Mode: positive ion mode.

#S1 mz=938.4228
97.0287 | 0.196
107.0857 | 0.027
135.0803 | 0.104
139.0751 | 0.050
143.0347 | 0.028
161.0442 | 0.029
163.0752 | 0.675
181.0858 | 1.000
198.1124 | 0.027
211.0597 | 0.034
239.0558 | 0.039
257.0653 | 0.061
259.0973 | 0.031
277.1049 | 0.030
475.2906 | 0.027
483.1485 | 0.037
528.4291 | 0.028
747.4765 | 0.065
Ion C42H68NO22+, likely [2M+NH4]+ of C21H32O11; structure open. Another ion of the same compound would help confirm this. RT = 5.8 min.
Fragment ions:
181.0858 = C10H13O3+
163.0752 = C10H11O2+
139.0751 = C8H11O2+
135.0803 = C9H11O+
97.0287 = C5H5O2+

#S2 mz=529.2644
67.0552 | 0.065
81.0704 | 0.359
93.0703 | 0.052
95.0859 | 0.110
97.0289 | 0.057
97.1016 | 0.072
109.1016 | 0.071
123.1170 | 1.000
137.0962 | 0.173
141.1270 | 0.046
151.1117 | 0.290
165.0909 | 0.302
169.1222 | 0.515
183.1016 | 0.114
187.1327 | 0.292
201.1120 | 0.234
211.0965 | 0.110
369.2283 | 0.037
Ion C26H41O11+, likely [M+H]+ of C26H40O11; structure open. RT = 6.0 min.
Fragment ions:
211.0965 = C11H15O4+
201.1120 = C10H17O4+
187.1327 = C10H19O3+
183.1016 = C10H15O3+
169.1222 = C10H17O2+
165.0909 = C10H13O2+
151.1117 = C10H15O+
141.1270 = C9H17O+
137.0962 = C9H13O+
123.1170 = C9H15+
109.1016 = C8H13+
97.1016 = C7H13+
97.0289 = C5H5O2+
95.0859 = C7H11+
93.0703 = C7H9+
81.0704 = C6H9+
67.0552 = C5H7+

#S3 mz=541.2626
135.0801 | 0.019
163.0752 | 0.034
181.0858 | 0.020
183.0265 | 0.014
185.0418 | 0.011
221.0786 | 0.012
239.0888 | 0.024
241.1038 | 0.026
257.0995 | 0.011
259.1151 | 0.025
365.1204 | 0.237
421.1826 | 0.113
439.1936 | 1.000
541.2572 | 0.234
Ion C25H42NaO11+, likely [M+Na]+ of C25H42O11; structure open. RT = 5.9 min

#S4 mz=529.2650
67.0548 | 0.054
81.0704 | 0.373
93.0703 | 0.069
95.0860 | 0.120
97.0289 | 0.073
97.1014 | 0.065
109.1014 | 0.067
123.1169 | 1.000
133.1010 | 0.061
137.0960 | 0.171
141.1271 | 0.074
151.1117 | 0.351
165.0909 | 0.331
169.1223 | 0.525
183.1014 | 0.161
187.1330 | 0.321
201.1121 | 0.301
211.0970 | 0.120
Ion C26H41O11+, likely [M+H]+ of C26H40O11; structure open. RT = 6.0 min.
Fragment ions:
211.0970 = C11H15O4+
201.1121 = C10H17O4+
187.1330 = C10H19O3+
183.1014 = C10H15O3+
169.1223 = C10H17O2+
165.0909 = C10H13O2+
151.1117 = C10H15O+
141.1271 = C9H17O+
137.0960 = C9H13O+
133.1010 = C10H13+
123.1169 = C9H15+
109.1014 = C8H13+
97.1014 = C7H13+
97.0289 = C5H5O2+
95.0860 = C7H11+
93.0703 = C7H9+
81.0704 = C6H9+
67.0548 = C5H7+

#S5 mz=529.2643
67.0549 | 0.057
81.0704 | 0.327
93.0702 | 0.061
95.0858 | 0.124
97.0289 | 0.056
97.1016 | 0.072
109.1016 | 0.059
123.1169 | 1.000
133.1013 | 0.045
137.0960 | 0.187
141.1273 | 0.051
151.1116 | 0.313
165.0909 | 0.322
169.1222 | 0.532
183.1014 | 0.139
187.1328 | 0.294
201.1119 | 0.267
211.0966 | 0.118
Ion C26H41O11+, likely [M+H]+ of C26H40O11; structure open. RT = 5.9 min.
Fragment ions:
211.0966 = C11H15O4+
187.1328 = C10H19O3+
183.1014 = C10H15O3+
169.1222 = C10H17O2+
165.0909 = C10H13O2+
151.1116 = C10H15O+
141.1273 = C9H17O+
137.0960 = C9H13O+
133.1013 = C10H13+
123.1169 = C9H15+
109.1016 = C8H13+
97.1016 = C7H13+
97.0289 = C5H5O2+
95.0858 = C7H11+
93.0702 = C7H9+
81.0704 = C6H9+
67.0549 = C5H7+

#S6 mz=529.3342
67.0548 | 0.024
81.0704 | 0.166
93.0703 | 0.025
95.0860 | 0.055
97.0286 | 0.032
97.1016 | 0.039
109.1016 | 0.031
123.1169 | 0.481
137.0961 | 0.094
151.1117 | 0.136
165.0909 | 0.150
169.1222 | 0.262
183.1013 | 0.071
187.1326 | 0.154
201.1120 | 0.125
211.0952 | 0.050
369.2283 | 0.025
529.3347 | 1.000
By mass alone: 123.1169 C9H15+, 109.1016 C8H13+, 97.1016 C7H13+, 97.0286 C5H5O2+, 95.0860 C7H11+, 93.0703 C7H9+, 81.0704 C6H9+. RT = 5.8 min

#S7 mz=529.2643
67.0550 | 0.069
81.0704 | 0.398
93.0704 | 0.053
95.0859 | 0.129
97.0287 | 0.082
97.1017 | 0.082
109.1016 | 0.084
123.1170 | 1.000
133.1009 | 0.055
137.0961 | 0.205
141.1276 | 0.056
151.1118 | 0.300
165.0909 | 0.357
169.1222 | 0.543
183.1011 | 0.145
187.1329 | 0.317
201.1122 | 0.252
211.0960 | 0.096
Ion C26H41O11+, likely [M+H]+ of C26H40O11; structure open. RT = 5.8 min.
Fragment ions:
201.1122 = C10H17O4+
187.1329 = C10H19O3+
169.1222 = C10H17O2+
165.0909 = C10H13O2+
151.1118 = C10H15O+
141.1276 = C9H17O+
137.0961 = C9H13O+
133.1009 = C10H13+
123.1170 = C9H15+
109.1016 = C8H13+
97.1017 = C7H13+
97.0287 = C5H5O2+
95.0859 = C7H11+
93.0704 = C7H9+
81.0704 = C6H9+
67.0550 = C5H7+

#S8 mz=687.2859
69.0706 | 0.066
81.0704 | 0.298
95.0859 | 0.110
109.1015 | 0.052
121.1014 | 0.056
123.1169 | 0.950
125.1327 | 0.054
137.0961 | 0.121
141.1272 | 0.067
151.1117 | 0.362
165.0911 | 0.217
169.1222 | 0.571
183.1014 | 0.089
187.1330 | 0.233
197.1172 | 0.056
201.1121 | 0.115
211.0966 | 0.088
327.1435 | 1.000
By mass alone: 125.1327 C9H17+, 123.1169 C9H15+, 121.1014 C9H13+, 109.1015 C8H13+, 95.0859 C7H11+, 81.0704 C6H9+, 69.0706 C5H9+. RT = 5.8 min

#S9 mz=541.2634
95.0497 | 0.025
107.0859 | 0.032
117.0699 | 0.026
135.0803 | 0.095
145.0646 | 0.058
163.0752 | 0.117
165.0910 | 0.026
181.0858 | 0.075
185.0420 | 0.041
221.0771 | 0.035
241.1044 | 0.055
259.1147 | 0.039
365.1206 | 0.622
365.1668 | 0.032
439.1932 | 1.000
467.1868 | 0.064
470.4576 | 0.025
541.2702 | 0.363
Ion C25H42NaO11+, likely [M+Na]+ of C25H42O11; structure open. RT = 5.9 min

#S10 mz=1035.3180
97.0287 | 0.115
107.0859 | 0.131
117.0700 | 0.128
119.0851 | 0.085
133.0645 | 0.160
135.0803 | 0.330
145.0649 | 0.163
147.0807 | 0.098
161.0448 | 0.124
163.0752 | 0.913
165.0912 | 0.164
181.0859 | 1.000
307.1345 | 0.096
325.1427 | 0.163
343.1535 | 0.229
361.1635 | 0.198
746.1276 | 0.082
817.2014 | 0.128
By mass alone: 117.0700 C9H9+, 107.0859 C8H11+, 97.0287 C5H5O2+. RT = 5.9 min

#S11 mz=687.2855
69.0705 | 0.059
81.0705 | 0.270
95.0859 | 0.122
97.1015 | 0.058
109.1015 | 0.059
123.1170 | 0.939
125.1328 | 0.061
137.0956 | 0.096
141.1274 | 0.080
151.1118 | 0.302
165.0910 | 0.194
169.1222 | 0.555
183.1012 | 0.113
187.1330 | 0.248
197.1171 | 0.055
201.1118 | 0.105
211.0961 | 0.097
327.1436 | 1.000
By mass alone: 125.1328 C9H17+, 123.1170 C9H15+, 109.1015 C8H13+, 97.1015 C7H13+, 95.0859 C7H11+, 81.0705 C6H9+, 69.0705 C5H9+. RT = 5.9 min

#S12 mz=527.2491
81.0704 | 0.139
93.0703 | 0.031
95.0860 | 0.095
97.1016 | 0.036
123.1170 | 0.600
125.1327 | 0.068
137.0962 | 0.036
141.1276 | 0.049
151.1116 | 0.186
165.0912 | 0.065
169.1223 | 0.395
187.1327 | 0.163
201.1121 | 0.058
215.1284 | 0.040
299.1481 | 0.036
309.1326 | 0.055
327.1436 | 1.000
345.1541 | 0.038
Best ion formula, uncertain: C26H39O11+. RT = 6.0 min.
Fragment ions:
215.1284 = C11H19O4+
201.1121 = C10H17O4+
187.1327 = C10H19O3+
169.1223 = C10H17O2+
165.0912 = C10H13O2+
151.1116 = C10H15O+
141.1276 = C9H17O+
125.1327 = C9H17+
123.1170 = C9H15+
95.0860 = C7H11+
81.0704 = C6H9+

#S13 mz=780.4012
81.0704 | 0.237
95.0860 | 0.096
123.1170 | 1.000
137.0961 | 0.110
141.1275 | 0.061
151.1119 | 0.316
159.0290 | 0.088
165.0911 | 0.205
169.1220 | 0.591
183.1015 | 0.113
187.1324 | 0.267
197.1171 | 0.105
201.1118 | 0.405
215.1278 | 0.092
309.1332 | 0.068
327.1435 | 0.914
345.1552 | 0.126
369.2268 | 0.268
By mass alone: 123.1170 C9H15+, 95.0860 C7H11+, 81.0704 C6H9+. RT = 5.9 min

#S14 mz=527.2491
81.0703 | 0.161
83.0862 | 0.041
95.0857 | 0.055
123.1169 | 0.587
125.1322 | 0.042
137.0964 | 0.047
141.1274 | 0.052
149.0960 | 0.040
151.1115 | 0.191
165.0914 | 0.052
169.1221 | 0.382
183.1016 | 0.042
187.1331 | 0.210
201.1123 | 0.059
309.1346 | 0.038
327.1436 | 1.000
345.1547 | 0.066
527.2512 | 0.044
Best ion formula, uncertain: C26H39O11+. RT = 5.8 min.
Fragment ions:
527.2512 = C26H39O11+ precursor
345.1547 = C16H25O8+
201.1123 = C10H17O4+
187.1331 = C10H19O3+
183.1016 = C10H15O3+
169.1221 = C10H17O2+
165.0914 = C10H13O2+
151.1115 = C10H15O+
149.0960 = C10H13O+
141.1274 = C9H17O+
137.0964 = C9H13O+
125.1322 = C9H17+
123.1169 = C9H15+
95.0857 = C7H11+
83.0862 = C6H11+
81.0703 = C6H9+

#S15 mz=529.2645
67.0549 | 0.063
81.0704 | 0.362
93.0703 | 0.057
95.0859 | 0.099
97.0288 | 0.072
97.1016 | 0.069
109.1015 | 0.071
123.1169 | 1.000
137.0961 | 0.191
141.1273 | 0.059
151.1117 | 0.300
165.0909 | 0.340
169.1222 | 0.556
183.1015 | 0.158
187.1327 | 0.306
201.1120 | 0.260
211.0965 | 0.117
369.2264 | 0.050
Ion C26H41O11+, likely [M+H]+ of C26H40O11; structure open. RT = 5.9 min.
Fragment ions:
211.0965 = C11H15O4+
201.1120 = C10H17O4+
187.1327 = C10H19O3+
183.1015 = C10H15O3+
169.1222 = C10H17O2+
165.0909 = C10H13O2+
151.1117 = C10H15O+
141.1273 = C9H17O+
137.0961 = C9H13O+
123.1169 = C9H15+
109.1015 = C8H13+
97.1016 = C7H13+
97.0288 = C5H5O2+
95.0859 = C7H11+
93.0703 = C7H9+
81.0704 = C6H9+
67.0549 = C5H7+

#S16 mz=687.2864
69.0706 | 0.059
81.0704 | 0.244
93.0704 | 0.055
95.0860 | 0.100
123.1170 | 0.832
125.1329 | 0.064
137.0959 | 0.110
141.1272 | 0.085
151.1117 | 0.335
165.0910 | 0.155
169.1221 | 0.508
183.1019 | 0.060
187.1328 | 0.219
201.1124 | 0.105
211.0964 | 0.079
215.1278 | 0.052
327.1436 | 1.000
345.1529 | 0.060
By mass alone: 125.1329 C9H17+, 123.1170 C9H15+, 95.0860 C7H11+, 93.0704 C7H9+, 81.0704 C6H9+, 69.0706 C5H9+. RT = 6.0 min

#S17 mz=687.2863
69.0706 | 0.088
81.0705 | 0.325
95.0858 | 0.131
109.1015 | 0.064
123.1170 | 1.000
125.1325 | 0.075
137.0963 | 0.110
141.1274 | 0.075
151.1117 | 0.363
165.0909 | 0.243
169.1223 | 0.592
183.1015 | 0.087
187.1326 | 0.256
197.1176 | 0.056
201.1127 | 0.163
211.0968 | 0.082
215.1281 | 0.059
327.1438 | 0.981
Tentative formulas, best first: C32H47O16+ 0.88. Top candidate: [M+H]+ of C32H46O16. Assuming C32H47O16+: main product ions: 327.1438 C16H23O7+, 215.1281 C11H19O4+, 211.0968 C11H15O4+, 201.1127 C10H17O4+, 197.1176 C11H17O3+, 183.1015 C10H15O3+, 169.1223 C10H17O2+, 165.0909 C10H13O2+, 151.1117 C10H15O+, 141.1274 C9H17O+, 137.0963 C9H13O+, 125.1325 C9H17+, 123.1170 C9H15+, 109.1015 C8H13+, 95.0858 C7H11+, 81.0705 C6H9+, 69.0706 C5H9+. RT = 6.0 min

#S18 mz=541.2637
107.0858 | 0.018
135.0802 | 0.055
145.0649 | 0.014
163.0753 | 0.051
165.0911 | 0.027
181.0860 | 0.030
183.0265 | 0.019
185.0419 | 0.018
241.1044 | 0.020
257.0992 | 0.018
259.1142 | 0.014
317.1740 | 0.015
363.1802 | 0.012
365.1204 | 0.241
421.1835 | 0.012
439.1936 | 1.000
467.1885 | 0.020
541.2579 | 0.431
Ion C25H42NaO11+, likely [M+Na]+ of C25H42O11; structure open. RT = 5.9 min

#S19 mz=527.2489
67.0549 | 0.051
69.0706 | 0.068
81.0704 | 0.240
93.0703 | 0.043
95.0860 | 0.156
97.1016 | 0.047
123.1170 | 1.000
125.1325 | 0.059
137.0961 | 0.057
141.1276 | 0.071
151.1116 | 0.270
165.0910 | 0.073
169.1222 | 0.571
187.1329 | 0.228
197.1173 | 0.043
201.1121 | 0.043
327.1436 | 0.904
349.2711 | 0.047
Best ion formula, uncertain: C26H39O11+. RT = 5.9 min.
Fragment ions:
201.1121 = C10H17O4+
197.1173 = C11H17O3+
187.1329 = C10H19O3+
169.1222 = C10H17O2+
165.0910 = C10H13O2+
151.1116 = C10H15O+
141.1276 = C9H17O+
137.0961 = C9H13O+
125.1325 = C9H17+
123.1170 = C9H15+
97.1016 = C7H13+
95.0860 = C7H11+
93.0703 = C7H9+
81.0704 = C6H9+
69.0706 = C5H9+
67.0549 = C5H7+

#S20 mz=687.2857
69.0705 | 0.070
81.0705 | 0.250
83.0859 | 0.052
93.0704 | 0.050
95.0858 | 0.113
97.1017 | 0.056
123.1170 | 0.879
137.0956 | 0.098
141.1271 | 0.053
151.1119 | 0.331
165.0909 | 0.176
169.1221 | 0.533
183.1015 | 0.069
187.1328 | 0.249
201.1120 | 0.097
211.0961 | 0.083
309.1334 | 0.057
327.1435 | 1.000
By mass alone: 123.1170 C9H15+, 97.1017 C7H13+, 95.0858 C7H11+, 93.0704 C7H9+, 83.0859 C6H11+, 81.0705 C6H9+, 69.0705 C5H9+. RT = 5.9 min

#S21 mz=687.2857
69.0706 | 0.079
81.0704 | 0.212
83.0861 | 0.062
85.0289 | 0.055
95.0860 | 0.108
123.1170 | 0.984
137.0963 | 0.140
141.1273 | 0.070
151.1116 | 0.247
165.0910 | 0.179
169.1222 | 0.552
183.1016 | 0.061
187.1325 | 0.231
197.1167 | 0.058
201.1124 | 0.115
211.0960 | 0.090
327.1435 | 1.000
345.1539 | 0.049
By mass alone: 123.1170 C9H15+, 95.0860 C7H11+, 85.0289 C4H5O2+, 83.0861 C6H11+, 81.0704 C6H9+, 69.0706 C5H9+. RT = 5.9 min

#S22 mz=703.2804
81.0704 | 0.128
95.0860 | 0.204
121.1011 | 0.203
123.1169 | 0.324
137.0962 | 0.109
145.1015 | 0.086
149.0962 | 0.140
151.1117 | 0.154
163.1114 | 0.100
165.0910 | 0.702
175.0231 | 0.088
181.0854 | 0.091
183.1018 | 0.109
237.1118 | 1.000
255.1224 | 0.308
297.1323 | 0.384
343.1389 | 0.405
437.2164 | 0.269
Best ion formula, uncertain: C32H47O17+. RT = 5.9 min.
Fragment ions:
343.1389 = C16H23O8+
183.1018 = C10H15O3+
165.0910 = C10H13O2+
163.1114 = C11H15O+
151.1117 = C10H15O+
149.0962 = C10H13O+
145.1015 = C11H13+
137.0962 = C9H13O+
123.1169 = C9H15+
121.1011 = C9H13+
95.0860 = C7H11+
81.0704 = C6H9+

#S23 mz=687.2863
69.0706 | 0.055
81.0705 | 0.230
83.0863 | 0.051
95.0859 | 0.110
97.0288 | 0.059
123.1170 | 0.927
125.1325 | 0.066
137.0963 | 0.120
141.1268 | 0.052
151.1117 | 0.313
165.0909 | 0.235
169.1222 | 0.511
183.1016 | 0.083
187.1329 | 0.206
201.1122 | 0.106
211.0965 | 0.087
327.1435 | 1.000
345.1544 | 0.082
By mass alone: 125.1325 C9H17+, 123.1170 C9H15+, 97.0288 C5H5O2+, 95.0859 C7H11+, 83.0863 C6H11+, 81.0705 C6H9+, 69.0706 C5H9+. RT = 5.8 min

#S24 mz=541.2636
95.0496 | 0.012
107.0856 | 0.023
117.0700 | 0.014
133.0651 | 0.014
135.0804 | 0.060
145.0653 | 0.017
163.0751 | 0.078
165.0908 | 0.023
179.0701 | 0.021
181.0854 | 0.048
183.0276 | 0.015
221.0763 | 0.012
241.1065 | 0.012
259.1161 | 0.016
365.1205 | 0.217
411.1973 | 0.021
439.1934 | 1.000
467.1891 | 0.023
Ion C25H42NaO11+, likely [M+Na]+ of C25H42O11; structure open. RT = 5.9 min

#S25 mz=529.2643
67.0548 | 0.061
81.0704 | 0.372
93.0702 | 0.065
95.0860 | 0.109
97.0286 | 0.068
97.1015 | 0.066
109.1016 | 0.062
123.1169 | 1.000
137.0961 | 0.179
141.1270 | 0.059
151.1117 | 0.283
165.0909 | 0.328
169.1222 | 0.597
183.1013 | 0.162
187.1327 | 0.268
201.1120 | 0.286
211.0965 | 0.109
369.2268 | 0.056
Ion C26H41O11+, likely [M+H]+ of C26H40O11; structure open. RT = 5.9 min.
Fragment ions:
211.0965 = C11H15O4+
201.1120 = C10H17O4+
187.1327 = C10H19O3+
183.1013 = C10H15O3+
169.1222 = C10H17O2+
165.0909 = C10H13O2+
151.1117 = C10H15O+
141.1270 = C9H17O+
137.0961 = C9H13O+
123.1169 = C9H15+
109.1016 = C8H13+
97.1015 = C7H13+
97.0286 = C5H5O2+
95.0860 = C7H11+
93.0702 = C7H9+
81.0704 = C6H9+
67.0548 = C5H7+

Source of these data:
Organism: Valeriana officinalis
Instrument: Orbitrap Fusion
Study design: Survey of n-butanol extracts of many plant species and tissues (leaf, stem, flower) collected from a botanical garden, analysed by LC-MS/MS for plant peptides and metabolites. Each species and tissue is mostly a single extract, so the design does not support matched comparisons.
Setting: botanical garden, adult live plants
Material: leaf
Title: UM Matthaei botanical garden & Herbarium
